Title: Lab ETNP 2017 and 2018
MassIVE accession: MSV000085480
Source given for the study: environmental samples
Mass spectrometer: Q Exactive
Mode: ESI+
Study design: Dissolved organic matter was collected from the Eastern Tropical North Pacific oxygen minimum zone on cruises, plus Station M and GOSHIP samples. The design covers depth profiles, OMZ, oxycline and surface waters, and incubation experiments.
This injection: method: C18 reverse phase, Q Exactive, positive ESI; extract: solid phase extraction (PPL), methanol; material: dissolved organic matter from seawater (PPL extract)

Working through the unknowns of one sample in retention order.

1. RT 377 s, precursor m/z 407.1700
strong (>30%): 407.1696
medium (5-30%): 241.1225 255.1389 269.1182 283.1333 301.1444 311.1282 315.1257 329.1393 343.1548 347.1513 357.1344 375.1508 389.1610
Likely formula C21H26O8 ([M+H]+, ion C21H27O8+).
Peak assignments: 241.1225: C16H17O2+; 255.1389: C17H19O2+; 269.1182: C17H17O3+; 283.1333: C18H19O3+; 301.1444: C18H21O4+; 311.1282: C19H19O4+ (C2H8O4 lost); 329.1393: C19H21O5+ (C2H6O3 lost); 343.1548: C20H23O5+ (CH2O2 + H2O lost); 357.1344: C20H21O6+ (CH6O2 lost); 389.1610: C21H25O7+ (H2O lost); 407.1696: C21H27O8+ (precursor)
Structure candidates for C21H26O8 [M+H]+, most likely first: Ailantinol A, COC(=O)C(C)C1CC(=O)OC2CC3C(C)=CC(=O)C(O)C3(C)C3C(=O)OCC213: 0.19; COC(=O)CC1C(C)C(=O)OC2CC3C(C)=CC(=O)C(O)C3(C)C3C(=O)OCC213: 0.03; none of these: 0.78

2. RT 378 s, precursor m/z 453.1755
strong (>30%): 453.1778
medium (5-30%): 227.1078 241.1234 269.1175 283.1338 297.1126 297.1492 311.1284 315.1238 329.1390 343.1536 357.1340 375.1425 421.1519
Likely formula C22H28O10 ([M+H]+, ion C22H29O10+).
Peak assignments: 227.1078: C15H15O2+; 241.1234: C16H17O2+; 269.1175: C17H17O3+; 283.1338: C18H19O3+; 297.1492: C19H21O3+; 311.1284: C19H19O4+; 315.1238: C18H19O5+; 329.1390: C19H21O5+; 343.1536: C20H23O5+; 357.1340: C20H21O6+ (C2H8O4 lost); 453.1778: C22H29O10+ (precursor)

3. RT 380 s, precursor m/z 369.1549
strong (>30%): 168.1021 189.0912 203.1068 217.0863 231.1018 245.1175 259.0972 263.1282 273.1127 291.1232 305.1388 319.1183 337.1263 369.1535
Likely formula C18H24O8 ([M+H]+, ion C18H25O8+).
Peak assignments: 189.0912: C12H13O2+; 203.1068: C13H15O2+; 217.0863: C13H13O3+; 231.1018: C14H15O3+; 245.1175: C15H17O3+; 259.0972: C15H15O4+; 263.1282: C15H19O4+; 273.1127: C16H17O4+ (C2H8O4 lost); 291.1232: C16H19O5+ (C2H6O3 lost); 305.1388: C17H21O5+ (CH2O2 + H2O lost); 319.1183: C17H19O6+ (CH6O2 lost); 369.1535: C18H25O8+ (precursor)

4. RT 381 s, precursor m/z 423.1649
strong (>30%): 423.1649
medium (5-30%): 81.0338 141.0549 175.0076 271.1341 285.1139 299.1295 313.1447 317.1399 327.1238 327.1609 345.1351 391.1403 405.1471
Likely formula C21H26O9 ([M+H]+, ion C21H27O9+).
Peak assignments: 81.0338: C5H5O+; 141.0549: C7H9O3+; 271.1341: C17H19O3+; 313.1447: C19H21O4+; 317.1399: C18H21O5+; 327.1238: C19H19O5+ (C2H8O4 lost); 327.1609: C20H23O4+ (CH4O5 lost); 345.1351: C19H21O6+ (C2H6O3 lost); 391.1403: C20H23O8+ (CH4O lost); 423.1649: C21H27O9+ (precursor)

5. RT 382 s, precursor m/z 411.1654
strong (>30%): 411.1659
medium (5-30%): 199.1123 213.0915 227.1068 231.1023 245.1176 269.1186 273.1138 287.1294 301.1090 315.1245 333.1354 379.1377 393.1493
Likely formula C20H26O9 ([M+H]+, ion C20H27O9+).
Peak assignments: 199.1123: C14H15O+; 213.0915: C14H13O2+; 227.1068: C15H15O2+; 231.1023: C14H15O3+; 245.1176: C15H17O3+; 269.1186: C17H17O3+; 287.1294: C17H19O4+; 315.1245: C18H19O5+ (C2H8O4 lost); 411.1659: C20H27O9+ (precursor)

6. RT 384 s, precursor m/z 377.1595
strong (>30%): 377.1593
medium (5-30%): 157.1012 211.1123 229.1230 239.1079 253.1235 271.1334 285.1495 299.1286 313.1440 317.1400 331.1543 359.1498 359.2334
Ion formula C20H25O7+; adduct and structure open.
Peak assignments: 157.1012: C12H13+; 211.1123: C15H15O+; 229.1230: C15H17O2+; 239.1079: C16H15O2+; 253.1235: C17H17O2+; 271.1334: C17H19O3+; 285.1495: C18H21O3+ (C2H4O4 lost); 299.1286: C18H19O4+ (C2H6O3 lost); 313.1440: C19H21O4+ (CH2O2 + H2O lost); 317.1400: C18H21O5+ (C2H4O2 lost); 331.1543: C19H23O5+ (CH2O2 lost); 359.1498: C20H23O6+ (H2O lost); 377.1593: C20H25O7+ (precursor)

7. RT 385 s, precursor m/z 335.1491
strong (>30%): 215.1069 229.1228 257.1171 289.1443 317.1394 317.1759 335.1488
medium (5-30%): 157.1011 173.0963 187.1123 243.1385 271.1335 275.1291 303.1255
Likely formula C18H22O6 ([M+H]+, ion C18H23O6+).
Peak assignments: 157.1011: C12H13+; 173.0963: C12H13O+; 187.1123: C13H15O+; 215.1069: C14H15O2+; 229.1228: C15H17O2+; 243.1385: C16H19O2+ (C2H4O4 lost); 257.1171: C16H17O3+ (C2H6O3 lost); 271.1335: C17H19O3+ (CH2O2 + H2O lost); 275.1291: C16H19O4+ (C2H4O2 lost); 289.1443: C17H21O4+ (CH2O2 lost); 317.1394: C18H21O5+ (H2O lost); 335.1488: C18H23O6+ (precursor)

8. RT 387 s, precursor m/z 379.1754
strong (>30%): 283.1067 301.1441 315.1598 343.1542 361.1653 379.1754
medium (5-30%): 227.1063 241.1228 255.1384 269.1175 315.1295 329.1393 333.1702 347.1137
Likely formula C20H26O7 ([M+H]+, ion C20H27O7+).
Peak assignments: 227.1063: C15H15O2+; 241.1228: C16H17O2+; 255.1384: C17H19O2+; 269.1175: C17H17O3+; 301.1441: C18H21O4+ (C2H6O3 lost); 315.1598: C19H23O4+ (CH2O2 + H2O lost); 329.1393: C19H21O5+ (CH6O2 lost); 333.1702: C19H25O5+ (CH2O2 lost); 343.1542: C20H23O5+ (2 H2O lost); 361.1653: C20H25O6+ (H2O lost); 379.1754: C20H27O7+ (precursor)

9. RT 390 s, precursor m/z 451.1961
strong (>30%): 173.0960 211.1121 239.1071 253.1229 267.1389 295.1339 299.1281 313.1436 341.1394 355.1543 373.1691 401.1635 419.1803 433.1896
Tentative composition C23H31O9+.
Peak assignments: 173.0960: C12H13O+; 211.1121: C15H15O+; 239.1071: C16H15O2+; 253.1229: C17H17O2+; 267.1389: C18H19O2+; 299.1281: C18H19O4+; 313.1436: C19H21O4+; 341.1394: C20H21O5+; 355.1543: C21H23O5+ (C2H8O4 lost)
Structure candidates for C23H30O9 [M+H]+, most likely first: COC(=O)C1(C)CCCC2(C)C3(O)C(C)C(=O)OC(c4ccoc4)C3C(OC(C)=O)C12O: 0.13; none of these: 0.87

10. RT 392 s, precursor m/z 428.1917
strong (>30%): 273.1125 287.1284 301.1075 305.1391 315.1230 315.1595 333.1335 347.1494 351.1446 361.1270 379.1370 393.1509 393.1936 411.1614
Likely formula C20H26O9 ([M+NH4]+, ion C20H30NO9+).
Peak assignments: 287.1284: C17H19O4+; 301.1075: C17H17O5+; 305.1391: C17H21O5+; 315.1230: C18H19O5+; 315.1595: C19H23O4+; 333.1335: C18H21O6+ (C2H9NO3 lost); 347.1494: C19H23O6+ (CH7NO3 lost); 351.1446: C18H23O7+ (C2H7NO2 lost)

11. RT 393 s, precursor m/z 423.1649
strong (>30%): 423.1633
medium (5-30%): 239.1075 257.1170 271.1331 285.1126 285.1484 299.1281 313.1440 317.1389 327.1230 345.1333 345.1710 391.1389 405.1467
Likely formula C21H26O9 ([M+H]+, ion C21H27O9+).
Peak assignments: 239.1075: C16H15O2+; 257.1170: C16H17O3+; 271.1331: C17H19O3+; 285.1126: C17H17O4+; 285.1484: C18H21O3+; 299.1281: C18H19O4+; 313.1440: C19H21O4+; 317.1389: C18H21O5+; 327.1230: C19H19O5+ (C2H8O4 lost); 345.1333: C19H21O6+ (C2H6O3 lost); 345.1710: C20H25O5+ (CH2O4 lost); 391.1389: C20H23O8+ (CH4O lost); 423.1633: C21H27O9+ (precursor)

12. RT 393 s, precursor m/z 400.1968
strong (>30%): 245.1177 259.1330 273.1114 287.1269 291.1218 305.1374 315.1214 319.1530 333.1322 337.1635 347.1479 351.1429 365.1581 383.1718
Ion formula C19H30NO8+; adduct and structure open.

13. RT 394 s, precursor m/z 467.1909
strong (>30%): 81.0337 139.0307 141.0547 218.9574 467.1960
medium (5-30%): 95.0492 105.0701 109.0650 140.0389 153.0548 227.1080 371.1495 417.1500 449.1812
Precursor loses H2O to 449.1812. Low-mass fragments fit 153.0548 C8H9O3+, 141.0547 C7H9O3+, 109.0650 C7H9O+, 105.0701 C8H9+, 95.0492 C6H7O+, 81.0337 C5H5O+. No formula scored well. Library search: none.

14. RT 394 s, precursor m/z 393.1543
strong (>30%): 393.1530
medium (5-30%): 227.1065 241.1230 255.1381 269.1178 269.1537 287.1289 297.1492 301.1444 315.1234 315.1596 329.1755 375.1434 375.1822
Likely formula C20H24O8 ([M+H]+, ion C20H25O8+).
Peak assignments: 227.1065: C15H15O2+; 241.1230: C16H17O2+; 255.1381: C17H19O2+; 269.1178: C17H17O3+; 269.1537: C18H21O2+; 287.1289: C17H19O4+; 297.1492: C19H21O3+ (CH4O5 lost); 301.1444: C18H21O4+ (C2H4O4 lost); 315.1234: C18H19O5+ (C2H6O3 lost); 315.1596: C19H23O4+ (CH2O4 lost); 375.1434: C20H23O7+ (H2O lost); 393.1530: C20H25O8+ (precursor)

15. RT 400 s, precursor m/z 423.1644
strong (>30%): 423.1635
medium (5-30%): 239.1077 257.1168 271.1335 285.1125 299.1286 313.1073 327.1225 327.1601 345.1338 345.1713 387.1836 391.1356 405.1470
Likely formula C21H26O9 ([M+H]+, ion C21H27O9+).
Peak assignments: 239.1077: C16H15O2+; 257.1168: C16H17O3+; 271.1335: C17H19O3+; 285.1125: C17H17O4+; 299.1286: C18H19O4+; 313.1073: C18H17O5+; 327.1225: C19H19O5+ (C2H8O4 lost); 327.1601: C20H23O4+ (CH4O5 lost); 345.1338: C19H21O6+ (C2H6O3 lost); 345.1713: C20H25O5+ (CH2O4 lost); 423.1635: C21H27O9+ (precursor)

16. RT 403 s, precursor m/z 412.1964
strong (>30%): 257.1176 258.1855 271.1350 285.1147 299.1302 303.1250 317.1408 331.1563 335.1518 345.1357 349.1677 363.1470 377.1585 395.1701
Ion formula C20H30NO8+; adduct and structure open. This ion alone may not settle the call.

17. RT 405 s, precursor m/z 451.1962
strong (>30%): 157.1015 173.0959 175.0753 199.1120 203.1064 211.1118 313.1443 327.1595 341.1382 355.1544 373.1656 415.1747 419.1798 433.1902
Tentative composition C23H31O9+.
Peak assignments: 157.1015: C12H13+; 173.0959: C12H13O+; 175.0753: C11H11O2+; 199.1120: C14H15O+; 203.1064: C13H15O2+; 211.1118: C15H15O+; 313.1443: C19H21O4+; 327.1595: C20H23O4+; 341.1382: C20H21O5+; 355.1544: C21H23O5+ (C2H8O4 lost); 373.1656: C21H25O6+ (C2H6O3 lost); 415.1747: C23H27O7+ (2 H2O lost)
Structure candidates for C23H30O9 [M+H]+, most likely first: COC(=O)C1(C)CCCC2(C)C3(O)C(C)C(=O)OC(c4ccoc4)C3C(OC(C)=O)C12O: 0.15; none of these: 0.85

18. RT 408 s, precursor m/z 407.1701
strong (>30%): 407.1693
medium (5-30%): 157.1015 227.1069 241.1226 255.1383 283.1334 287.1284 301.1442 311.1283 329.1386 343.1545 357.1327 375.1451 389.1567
Likely formula C21H26O8 ([M+H]+, ion C21H27O8+).
Peak assignments: 157.1015: C12H13+; 227.1069: C15H15O2+; 241.1226: C16H17O2+; 255.1383: C17H19O2+; 283.1334: C18H19O3+; 287.1284: C17H19O4+; 301.1442: C18H21O4+; 311.1283: C19H19O4+ (C2H8O4 lost); 329.1386: C19H21O5+ (C2H6O3 lost); 343.1545: C20H23O5+ (CH2O2 + H2O lost); 357.1327: C20H21O6+ (CH6O2 lost); 375.1451: C20H23O7+ (CH4O lost); 407.1693: C21H27O8+ (precursor)

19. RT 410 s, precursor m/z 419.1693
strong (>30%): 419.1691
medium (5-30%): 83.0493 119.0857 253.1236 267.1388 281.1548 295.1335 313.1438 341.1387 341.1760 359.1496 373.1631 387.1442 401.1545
Tentative composition C22H27O8+. A better scan would help confirm this.
Peak assignments: 83.0493: C5H7O+; 119.0857: C9H11+; 253.1236: C17H17O2+; 267.1388: C18H19O2+; 281.1548: C19H21O2+; 295.1335: C19H19O3+; 313.1438: C19H21O4+; 341.1387: C20H21O5+ (C2H6O3 lost); 341.1760: C21H25O4+ (CH2O4 lost); 359.1496: C20H23O6+ (C2H4O2 lost); 387.1442: C21H23O7+ (CH4O lost); 419.1691: C22H27O8+ (precursor)

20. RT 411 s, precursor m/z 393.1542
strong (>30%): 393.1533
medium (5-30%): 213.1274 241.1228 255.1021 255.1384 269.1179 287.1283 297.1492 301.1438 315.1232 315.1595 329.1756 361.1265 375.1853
Likely formula C20H24O8 ([M+H]+, ion C20H25O8+).
Peak assignments: 213.1274: C15H17O+; 241.1228: C16H17O2+; 255.1021: C16H15O3+; 255.1384: C17H19O2+; 269.1179: C17H17O3+; 287.1283: C17H19O4+; 297.1492: C19H21O3+ (CH4O5 lost); 301.1438: C18H21O4+ (C2H4O4 lost); 315.1232: C18H19O5+ (C2H6O3 lost); 315.1595: C19H23O4+ (CH2O4 lost); 393.1533: C20H25O8+ (precursor)

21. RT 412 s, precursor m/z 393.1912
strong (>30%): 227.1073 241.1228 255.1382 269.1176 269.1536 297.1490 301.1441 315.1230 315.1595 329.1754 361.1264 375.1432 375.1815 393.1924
Likely formula C21H28O7 ([M+H]+, ion C21H29O7+).
Peak assignments: 227.1073: C15H15O2+; 241.1228: C16H17O2+; 255.1382: C17H19O2+; 269.1536: C18H21O2+; 297.1490: C19H21O3+ (C2H8O4 lost); 301.1441: C18H21O4+ (C3H8O3 lost); 315.1230: C18H19O5+ (C3H10O2 lost); 315.1595: C19H23O4+ (C2H6O3 lost); 329.1754: C20H25O4+ (CH2O2 + H2O lost); 375.1815: C21H27O6+ (H2O lost); 393.1924: C21H29O7+ (precursor)

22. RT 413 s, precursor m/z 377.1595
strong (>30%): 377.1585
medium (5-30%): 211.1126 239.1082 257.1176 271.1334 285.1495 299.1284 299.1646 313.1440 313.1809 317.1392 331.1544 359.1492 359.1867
Ion formula C20H25O7+; adduct and structure open. A better scan would help confirm this.
Peak assignments: 211.1126: C15H15O+; 257.1176: C16H17O3+; 271.1334: C17H19O3+; 285.1495: C18H21O3+ (C2H4O4 lost); 299.1284: C18H19O4+ (C2H6O3 lost); 299.1646: C19H23O3+ (CH2O4 lost); 313.1440: C19H21O4+ (CH2O2 + H2O lost); 317.1392: C18H21O5+ (C2H4O2 lost); 331.1544: C19H23O5+ (CH2O2 lost); 359.1492: C20H23O6+ (H2O lost); 377.1585: C20H25O7+ (precursor)

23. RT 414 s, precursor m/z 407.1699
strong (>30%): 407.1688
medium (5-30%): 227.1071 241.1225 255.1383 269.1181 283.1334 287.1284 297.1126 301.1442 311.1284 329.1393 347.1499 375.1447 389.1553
Likely formula C21H26O8 ([M+H]+, ion C21H27O8+).
Peak assignments: 227.1071: C15H15O2+; 241.1225: C16H17O2+; 255.1383: C17H19O2+; 269.1181: C17H17O3+; 283.1334: C18H19O3+; 287.1284: C17H19O4+; 297.1126: C18H17O4+; 301.1442: C18H21O4+; 311.1284: C19H19O4+ (C2H8O4 lost); 329.1393: C19H21O5+ (C2H6O3 lost); 347.1499: C19H23O6+ (C2H4O2 lost); 375.1447: C20H23O7+ (CH4O lost); 407.1688: C21H27O8+ (precursor)

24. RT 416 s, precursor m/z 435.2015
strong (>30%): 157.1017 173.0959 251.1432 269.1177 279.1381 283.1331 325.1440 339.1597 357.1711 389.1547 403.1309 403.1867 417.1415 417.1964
Likely formula C23H30O8 ([M+H]+, ion C23H31O8+). Likely class: Prenol lipids.
Peak assignments: 157.1017: C12H13+; 173.0959: C12H13O+; 251.1432: C18H19O+; 269.1177: C17H17O3+; 283.1331: C18H19O3+; 325.1440: C20H21O4+; 339.1597: C21H23O4+ (C2H8O4 lost); 357.1711: C21H25O5+ (C2H6O3 lost)

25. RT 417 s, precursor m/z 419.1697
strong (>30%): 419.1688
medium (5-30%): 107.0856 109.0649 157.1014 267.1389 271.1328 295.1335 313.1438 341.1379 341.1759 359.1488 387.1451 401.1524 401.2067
Tentative composition C22H27O8+.
Peak assignments: 107.0856: C8H11+; 109.0649: C7H9O+; 157.1014: C12H13+; 267.1389: C18H19O2+; 271.1328: C17H19O3+; 295.1335: C19H19O3+; 313.1438: C19H21O4+; 341.1379: C20H21O5+ (C2H6O3 lost); 341.1759: C21H25O4+ (CH2O4 lost); 359.1488: C20H23O6+ (C2H4O2 lost); 387.1451: C21H23O7+ (CH4O lost); 419.1688: C22H27O8+ (precursor)

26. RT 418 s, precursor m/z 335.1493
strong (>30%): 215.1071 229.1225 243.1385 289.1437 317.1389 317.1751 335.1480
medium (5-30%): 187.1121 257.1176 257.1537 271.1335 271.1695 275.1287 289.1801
Ion formula C18H23O6+; adduct and structure open.
Peak assignments: 187.1121: C13H15O+; 215.1071: C14H15O2+; 229.1225: C15H17O2+; 243.1385: C16H19O2+ (C2H4O4 lost); 257.1176: C16H17O3+ (C2H6O3 lost); 257.1537: C17H21O2+ (CH2O4 lost); 271.1335: C17H19O3+ (CH2O2 + H2O lost); 275.1287: C16H19O4+ (C2H4O2 lost); 289.1437: C17H21O4+ (CH2O2 lost); 317.1389: C18H21O5+ (H2O lost); 335.1480: C18H23O6+ (precursor)

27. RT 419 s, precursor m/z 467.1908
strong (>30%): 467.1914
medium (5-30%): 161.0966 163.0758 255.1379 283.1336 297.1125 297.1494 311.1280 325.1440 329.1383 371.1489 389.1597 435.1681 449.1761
Tentative composition C23H31O10+.
Peak assignments: 161.0966: C11H13O+; 163.0758: C10H11O2+; 255.1379: C17H19O2+; 283.1336: C18H19O3+; 297.1494: C19H21O3+; 325.1440: C20H21O4+; 329.1383: C19H21O5+; 371.1489: C21H23O6+ (C2H8O4 lost); 389.1597: C21H25O7+ (C2H6O3 lost); 467.1914: C23H31O10+ (precursor)

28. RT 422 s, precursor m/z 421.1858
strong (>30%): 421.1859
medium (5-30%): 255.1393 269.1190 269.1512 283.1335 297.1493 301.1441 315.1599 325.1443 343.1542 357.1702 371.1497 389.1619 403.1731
Tentative composition C22H29O8+.
Peak assignments: 255.1393: C17H19O2+; 283.1335: C18H19O3+; 297.1493: C19H21O3+; 301.1441: C18H21O4+; 315.1599: C19H23O4+; 325.1443: C20H21O4+ (C2H8O4 lost); 343.1542: C20H23O5+ (C2H6O3 lost); 357.1702: C21H25O5+ (CH2O2 + H2O lost); 371.1497: C21H23O6+ (CH6O2 lost); 421.1859: C22H29O8+ (precursor)

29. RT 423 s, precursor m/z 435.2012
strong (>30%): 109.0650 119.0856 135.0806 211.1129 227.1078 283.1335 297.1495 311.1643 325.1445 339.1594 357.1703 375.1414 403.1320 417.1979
Likely formula C23H30O8 ([M+H]+, ion C23H31O8+). A better scan would help confirm this.
Peak assignments: 109.0650: C7H9O+; 119.0856: C9H11+; 135.0806: C9H11O+; 211.1129: C15H15O+; 227.1078: C15H15O2+; 283.1335: C18H19O3+; 297.1495: C19H21O3+; 311.1643: C20H23O3+; 325.1445: C20H21O4+; 339.1594: C21H23O4+ (C2H8O4 lost); 357.1703: C21H25O5+ (C2H6O3 lost)
